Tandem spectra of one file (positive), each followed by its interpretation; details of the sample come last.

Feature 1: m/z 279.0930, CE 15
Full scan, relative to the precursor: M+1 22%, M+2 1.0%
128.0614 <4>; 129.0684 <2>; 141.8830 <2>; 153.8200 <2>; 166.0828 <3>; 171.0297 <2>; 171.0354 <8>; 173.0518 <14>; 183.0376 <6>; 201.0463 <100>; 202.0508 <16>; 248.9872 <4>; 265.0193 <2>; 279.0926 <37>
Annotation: [M+H]+ of C18H15OP; best candidate, uncertain: Triphenylphosphine oxide, O=P(c1ccccc1)(c1ccccc1)c1ccccc1. Likely class: Benzene and substituted derivatives. A better scan would help confirm this. Estimated probability 0.70. Retention time: 22.8 min.
Structure candidates for C18H15OP [M+H]+, most likely first: Triphenylphosphine oxide, O=P(c1ccccc1)(c1ccccc1)c1ccccc1, p=0.70; not listed, p=0.30
Peak assignments: 201.0463 C12H10OP+ loss of C6H6; 279.0926 C18H16OP+ (precursor)

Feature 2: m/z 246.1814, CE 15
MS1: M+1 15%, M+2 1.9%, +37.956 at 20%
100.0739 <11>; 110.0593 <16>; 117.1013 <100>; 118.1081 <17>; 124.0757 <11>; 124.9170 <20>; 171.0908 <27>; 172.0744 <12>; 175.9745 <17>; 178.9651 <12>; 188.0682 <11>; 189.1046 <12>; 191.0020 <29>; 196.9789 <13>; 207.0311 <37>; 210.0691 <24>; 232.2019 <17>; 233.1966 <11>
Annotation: Unassigned. Retention time: 22.8 min.

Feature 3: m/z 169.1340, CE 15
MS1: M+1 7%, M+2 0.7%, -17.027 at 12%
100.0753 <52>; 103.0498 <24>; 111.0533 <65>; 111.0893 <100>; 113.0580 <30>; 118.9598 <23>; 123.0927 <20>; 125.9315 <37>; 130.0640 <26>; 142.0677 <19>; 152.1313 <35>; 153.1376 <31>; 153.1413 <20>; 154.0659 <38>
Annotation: Ion formula probably C9H17N2O+. A better scan would help confirm this. Much of the strong signal is not assigned to this ion. Retention time: 22.8 min.

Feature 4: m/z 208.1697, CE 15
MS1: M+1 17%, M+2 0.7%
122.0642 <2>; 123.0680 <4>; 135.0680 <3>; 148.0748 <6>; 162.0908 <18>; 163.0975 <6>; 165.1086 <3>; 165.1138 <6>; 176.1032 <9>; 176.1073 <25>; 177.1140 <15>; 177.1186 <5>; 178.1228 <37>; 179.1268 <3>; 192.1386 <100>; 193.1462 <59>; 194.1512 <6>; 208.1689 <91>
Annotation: Ion formula probably C13H22NO+. Estimated probability 0.57. Retention time: 22.8 min.
Structure candidates for C13H21NO [M+H]+, most likely first: CC(C)(C)c1ccc(O)c(C(C)(C)C)n1 (in silico), p=0.13; not listed, p=0.87
Peak assignments: 178.1228 C11H16NO+ loss of C2H6; 192.1386 C12H18NO+ loss of CH4; 193.1462 C12H19NO+•; 208.1689 C13H22NO+ (precursor)

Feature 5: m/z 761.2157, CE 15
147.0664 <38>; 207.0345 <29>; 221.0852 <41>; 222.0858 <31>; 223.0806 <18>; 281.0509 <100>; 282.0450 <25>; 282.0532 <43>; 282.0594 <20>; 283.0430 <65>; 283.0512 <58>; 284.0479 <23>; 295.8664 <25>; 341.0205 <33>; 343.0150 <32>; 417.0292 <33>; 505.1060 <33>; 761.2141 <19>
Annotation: Likely siloxane background ion. Estimated probability 0.95. The spectrum may be mixed. Retention time: 22.9 min.

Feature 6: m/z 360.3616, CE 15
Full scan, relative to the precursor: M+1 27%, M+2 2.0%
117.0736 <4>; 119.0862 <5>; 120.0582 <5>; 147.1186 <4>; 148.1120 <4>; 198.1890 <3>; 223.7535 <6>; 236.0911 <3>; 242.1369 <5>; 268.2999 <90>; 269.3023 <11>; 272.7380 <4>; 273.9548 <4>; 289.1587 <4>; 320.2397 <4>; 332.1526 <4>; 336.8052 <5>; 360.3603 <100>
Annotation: By mass alone: 119.0862 C9H11+. Candidate ion formulas, none certain: C25H46N+ (28% of fragment height). Retention time: 23.2 min.

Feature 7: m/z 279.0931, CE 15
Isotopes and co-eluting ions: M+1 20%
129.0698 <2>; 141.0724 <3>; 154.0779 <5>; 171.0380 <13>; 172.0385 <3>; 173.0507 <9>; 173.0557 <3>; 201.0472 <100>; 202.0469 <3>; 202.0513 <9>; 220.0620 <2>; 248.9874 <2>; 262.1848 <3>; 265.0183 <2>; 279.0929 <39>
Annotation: [M+H]+ of C18H15OP; best candidate, uncertain: Triphenylphosphine oxide, O=P(c1ccccc1)(c1ccccc1)c1ccccc1. A better scan would help confirm this. Estimated probability 0.69. Retention time: 23.3 min.
Structure candidates for C18H15OP [M+H]+, most likely first: Triphenylphosphine oxide, O=P(c1ccccc1)(c1ccccc1)c1ccccc1, p=0.69; not listed, p=0.31
Peak assignments: 201.0472 C12H10OP+ loss of C6H6; 279.0929 C18H16OP+ (precursor)

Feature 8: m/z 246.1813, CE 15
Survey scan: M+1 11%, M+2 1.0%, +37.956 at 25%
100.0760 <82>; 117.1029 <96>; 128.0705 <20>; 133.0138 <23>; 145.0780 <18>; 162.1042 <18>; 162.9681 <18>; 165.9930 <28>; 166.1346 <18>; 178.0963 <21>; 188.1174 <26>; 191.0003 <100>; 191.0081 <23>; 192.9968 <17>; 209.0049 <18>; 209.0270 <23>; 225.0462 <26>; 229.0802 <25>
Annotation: By mass alone: 117.1029 C5H13N2O+, 100.0760 C5H10NO+. Retention time: 23.3 min.

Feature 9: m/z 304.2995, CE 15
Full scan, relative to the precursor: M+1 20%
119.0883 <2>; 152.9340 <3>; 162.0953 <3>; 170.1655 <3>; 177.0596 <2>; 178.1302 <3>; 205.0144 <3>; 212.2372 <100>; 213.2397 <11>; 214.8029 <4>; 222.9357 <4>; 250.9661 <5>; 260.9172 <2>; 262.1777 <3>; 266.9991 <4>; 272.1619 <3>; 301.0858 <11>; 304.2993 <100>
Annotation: [M]+ of C21H38N; a weak lead is Benzododecinium, CCCCCCCCCCCC[N+](C)(C)Cc1ccccc1 or something close to it. Likely class: Benzene and substituted derivatives. Estimated probability 0.58. Retention time: 23.5 min.
Structure candidates for C21H38N [M]+, most likely first: Benzododecinium, CCCCCCCCCCCC[N+](C)(C)Cc1ccccc1, p=0.58; not listed, p=0.42
Peak assignments: 212.2372 C14H30N+ loss of C7H8; 304.2993 C21H38N+ (precursor)

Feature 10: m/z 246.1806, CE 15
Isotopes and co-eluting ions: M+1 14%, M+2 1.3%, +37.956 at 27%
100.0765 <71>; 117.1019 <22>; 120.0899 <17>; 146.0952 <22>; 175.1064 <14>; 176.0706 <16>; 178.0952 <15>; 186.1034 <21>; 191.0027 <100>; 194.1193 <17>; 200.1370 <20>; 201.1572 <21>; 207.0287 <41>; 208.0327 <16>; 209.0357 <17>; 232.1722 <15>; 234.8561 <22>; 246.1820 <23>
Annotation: By mass alone: 117.1019 C5H13N2O+, 100.0765 C5H10NO+. Retention time: 23.6 min.

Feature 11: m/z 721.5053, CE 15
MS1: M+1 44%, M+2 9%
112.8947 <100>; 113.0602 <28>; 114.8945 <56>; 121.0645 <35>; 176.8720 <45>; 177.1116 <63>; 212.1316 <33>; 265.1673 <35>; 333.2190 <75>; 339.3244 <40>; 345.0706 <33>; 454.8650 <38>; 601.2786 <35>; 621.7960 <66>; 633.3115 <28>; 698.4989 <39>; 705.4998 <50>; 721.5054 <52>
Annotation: By mass alone: 113.0602 C6H9O2+. Retention time: 23.7 min.

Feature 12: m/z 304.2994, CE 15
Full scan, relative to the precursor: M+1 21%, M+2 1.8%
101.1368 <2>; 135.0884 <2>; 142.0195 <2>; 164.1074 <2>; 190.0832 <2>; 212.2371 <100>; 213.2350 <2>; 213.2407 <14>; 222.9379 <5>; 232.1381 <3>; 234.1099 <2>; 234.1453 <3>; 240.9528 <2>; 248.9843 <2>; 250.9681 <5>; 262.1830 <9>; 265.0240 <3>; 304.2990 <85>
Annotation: [M]+ of C21H38N; a weak lead is Benzododecinium, CCCCCCCCCCCC[N+](C)(C)Cc1ccccc1 or something close to it. Likely class: Benzene and substituted derivatives. Estimated probability 0.58. Retention time: 23.7 min.
Structure candidates for C21H38N [M]+, most likely first: Benzododecinium, CCCCCCCCCCCC[N+](C)(C)Cc1ccccc1, p=0.58; not listed, p=0.42
Peak assignments: 212.2371 C14H30N+ loss of C7H8; 304.2990 C21H38N+ (precursor)

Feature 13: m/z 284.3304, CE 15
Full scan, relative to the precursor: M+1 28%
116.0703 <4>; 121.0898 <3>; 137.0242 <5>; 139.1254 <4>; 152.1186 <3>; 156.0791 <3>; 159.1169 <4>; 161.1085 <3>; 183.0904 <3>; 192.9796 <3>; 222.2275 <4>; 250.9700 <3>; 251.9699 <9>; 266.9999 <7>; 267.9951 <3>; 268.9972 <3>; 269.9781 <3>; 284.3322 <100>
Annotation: No confident match or formula. Retention time: 23.7 min.

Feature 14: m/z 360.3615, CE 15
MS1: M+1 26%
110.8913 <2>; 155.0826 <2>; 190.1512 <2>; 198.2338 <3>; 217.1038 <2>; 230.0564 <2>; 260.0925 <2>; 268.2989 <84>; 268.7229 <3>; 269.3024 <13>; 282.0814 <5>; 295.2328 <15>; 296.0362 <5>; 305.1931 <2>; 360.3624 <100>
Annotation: Composition C25H46N+; not identified further. Retention time: 23.8 min.

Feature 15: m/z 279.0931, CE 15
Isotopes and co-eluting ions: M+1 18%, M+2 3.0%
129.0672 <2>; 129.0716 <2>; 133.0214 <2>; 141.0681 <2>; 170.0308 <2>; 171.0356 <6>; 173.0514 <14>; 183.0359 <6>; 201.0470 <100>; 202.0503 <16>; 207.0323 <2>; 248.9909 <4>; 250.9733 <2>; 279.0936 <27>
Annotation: [M+H]+ of C18H15OP; best candidate, uncertain: Triphenylphosphine oxide, O=P(c1ccccc1)(c1ccccc1)c1ccccc1. A better scan would help confirm this. Estimated probability 0.58. Retention time: 23.9 min.
Structure candidates for C18H15OP [M+H]+, most likely first: Triphenylphosphine oxide, O=P(c1ccccc1)(c1ccccc1)c1ccccc1, p=0.58; not listed, p=0.42
Peak assignments: 201.0470 C12H10OP+ loss of C6H6; 279.0936 C18H16OP+ (precursor)

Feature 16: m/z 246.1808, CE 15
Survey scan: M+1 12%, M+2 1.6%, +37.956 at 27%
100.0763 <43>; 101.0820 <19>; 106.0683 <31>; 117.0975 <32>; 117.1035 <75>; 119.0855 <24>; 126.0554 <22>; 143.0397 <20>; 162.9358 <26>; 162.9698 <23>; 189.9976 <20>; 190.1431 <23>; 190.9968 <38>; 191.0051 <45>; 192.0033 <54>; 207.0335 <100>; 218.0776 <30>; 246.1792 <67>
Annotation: By mass alone: 100.0763 C5H10NO+. Retention time: 23.9 min.

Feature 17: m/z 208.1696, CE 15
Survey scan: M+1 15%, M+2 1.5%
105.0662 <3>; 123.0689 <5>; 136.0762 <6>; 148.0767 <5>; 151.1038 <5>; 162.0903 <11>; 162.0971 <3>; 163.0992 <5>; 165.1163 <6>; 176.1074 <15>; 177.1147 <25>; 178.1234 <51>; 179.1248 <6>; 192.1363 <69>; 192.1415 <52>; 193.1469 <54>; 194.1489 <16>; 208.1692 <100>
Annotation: Ion formula probably C13H22NO+. This ion alone may not settle the call. Retention time: 24.0 min.

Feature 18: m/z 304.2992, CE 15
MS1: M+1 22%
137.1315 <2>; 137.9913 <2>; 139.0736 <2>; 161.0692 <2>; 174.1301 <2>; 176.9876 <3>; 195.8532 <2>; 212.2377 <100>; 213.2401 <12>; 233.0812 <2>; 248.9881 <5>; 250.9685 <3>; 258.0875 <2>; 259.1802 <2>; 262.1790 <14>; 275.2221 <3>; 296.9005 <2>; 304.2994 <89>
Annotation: [M]+ of C21H38N; a weak lead is Benzododecinium, CCCCCCCCCCCC[N+](C)(C)Cc1ccccc1 or something close to it. Likely class: Benzene and substituted derivatives. Estimated probability 0.58. Retention time: 24.0 min.
Structure candidates for C21H38N [M]+, most likely first: Benzododecinium, CCCCCCCCCCCC[N+](C)(C)Cc1ccccc1, p=0.58; not listed, p=0.42
Peak assignments: 212.2377 C14H30N+ loss of C7H8; 304.2994 C21H38N+ (precursor)

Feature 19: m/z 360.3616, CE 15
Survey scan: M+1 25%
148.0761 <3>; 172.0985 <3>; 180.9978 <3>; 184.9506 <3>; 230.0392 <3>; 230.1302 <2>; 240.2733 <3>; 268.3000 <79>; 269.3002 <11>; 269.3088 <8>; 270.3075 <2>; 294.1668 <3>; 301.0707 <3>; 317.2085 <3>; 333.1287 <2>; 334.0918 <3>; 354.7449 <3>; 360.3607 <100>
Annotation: Neutral losses: C3H9NO2 to 269.3002. Candidate ion formulas, none certain: C25H46N+ (27% of fragment height). Retention time: 24.1 min.

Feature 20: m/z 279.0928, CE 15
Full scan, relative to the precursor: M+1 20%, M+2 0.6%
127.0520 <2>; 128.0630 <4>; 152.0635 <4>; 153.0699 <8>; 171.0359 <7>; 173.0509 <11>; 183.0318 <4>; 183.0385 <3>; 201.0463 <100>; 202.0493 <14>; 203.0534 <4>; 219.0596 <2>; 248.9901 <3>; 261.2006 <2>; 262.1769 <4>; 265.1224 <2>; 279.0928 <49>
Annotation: [M+H]+ of C18H15OP; best candidate, uncertain: Triphenylphosphine oxide, O=P(c1ccccc1)(c1ccccc1)c1ccccc1. Likely class: Benzene and substituted derivatives. A better scan would help confirm this. Estimated probability 0.70. Retention time: 24.2 min.
Structure candidates for C18H15OP [M+H]+, most likely first: Triphenylphosphine oxide, O=P(c1ccccc1)(c1ccccc1)c1ccccc1, p=0.70; not listed, p=0.30
Peak assignments: 201.0463 C12H10OP+ loss of C6H6; 279.0928 C18H16OP+ (precursor)

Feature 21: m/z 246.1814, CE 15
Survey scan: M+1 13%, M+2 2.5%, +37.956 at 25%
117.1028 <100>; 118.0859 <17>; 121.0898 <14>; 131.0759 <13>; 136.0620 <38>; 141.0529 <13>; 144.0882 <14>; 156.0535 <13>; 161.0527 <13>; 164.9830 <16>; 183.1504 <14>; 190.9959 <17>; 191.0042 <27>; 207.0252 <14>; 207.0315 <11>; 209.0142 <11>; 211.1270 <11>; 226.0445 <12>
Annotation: By mass alone: 118.0859 C5H12NO2+, 117.1028 C5H13N2O+. Retention time: 24.2 min.

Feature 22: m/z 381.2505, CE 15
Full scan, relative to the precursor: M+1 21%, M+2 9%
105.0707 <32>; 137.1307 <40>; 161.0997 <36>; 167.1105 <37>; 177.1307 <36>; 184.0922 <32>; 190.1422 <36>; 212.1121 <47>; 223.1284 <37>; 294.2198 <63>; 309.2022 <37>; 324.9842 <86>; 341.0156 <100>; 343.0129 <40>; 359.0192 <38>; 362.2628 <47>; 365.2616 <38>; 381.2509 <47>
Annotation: By mass alone: 105.0707 C8H9+. Retention time: 24.2 min.

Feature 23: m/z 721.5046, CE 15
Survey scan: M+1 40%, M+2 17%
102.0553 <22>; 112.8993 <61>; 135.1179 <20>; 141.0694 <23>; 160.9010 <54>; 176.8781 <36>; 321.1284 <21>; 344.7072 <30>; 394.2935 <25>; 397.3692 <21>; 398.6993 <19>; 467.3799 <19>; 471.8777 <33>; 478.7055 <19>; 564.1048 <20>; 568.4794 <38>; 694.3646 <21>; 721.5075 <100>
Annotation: By mass alone: 135.1179 C10H15+, 102.0553 C4H8NO2+. Retention time: 24.3 min.

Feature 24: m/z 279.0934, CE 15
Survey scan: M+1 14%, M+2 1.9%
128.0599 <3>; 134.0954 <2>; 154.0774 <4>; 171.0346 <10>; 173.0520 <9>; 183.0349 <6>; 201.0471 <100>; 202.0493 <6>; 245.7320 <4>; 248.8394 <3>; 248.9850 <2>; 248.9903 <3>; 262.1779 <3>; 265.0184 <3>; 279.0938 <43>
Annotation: [M+H]+ of C18H15OP; best candidate, uncertain: Triphenylphosphine oxide, O=P(c1ccccc1)(c1ccccc1)c1ccccc1. Likely class: Benzene and substituted derivatives. A better scan would help confirm this. Estimated probability 0.70. Retention time: 24.4 min.
Structure candidates for C18H15OP [M+H]+, most likely first: Triphenylphosphine oxide, O=P(c1ccccc1)(c1ccccc1)c1ccccc1, p=0.70; not listed, p=0.30
Peak assignments: 201.0471 C12H10OP+ loss of C6H6; 279.0938 C18H16OP+ (precursor)

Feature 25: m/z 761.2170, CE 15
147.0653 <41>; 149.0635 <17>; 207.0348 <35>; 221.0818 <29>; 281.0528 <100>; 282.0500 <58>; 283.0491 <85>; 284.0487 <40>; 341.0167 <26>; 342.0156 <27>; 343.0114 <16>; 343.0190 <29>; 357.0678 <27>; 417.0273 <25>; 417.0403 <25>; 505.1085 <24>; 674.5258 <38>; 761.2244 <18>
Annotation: Likely siloxane background ion. A better scan would help confirm this. Estimated probability 0.93. The spectrum may be mixed. Retention time: 24.5 min.

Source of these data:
Mass spectrometer: Waters SYNAPT G2-S
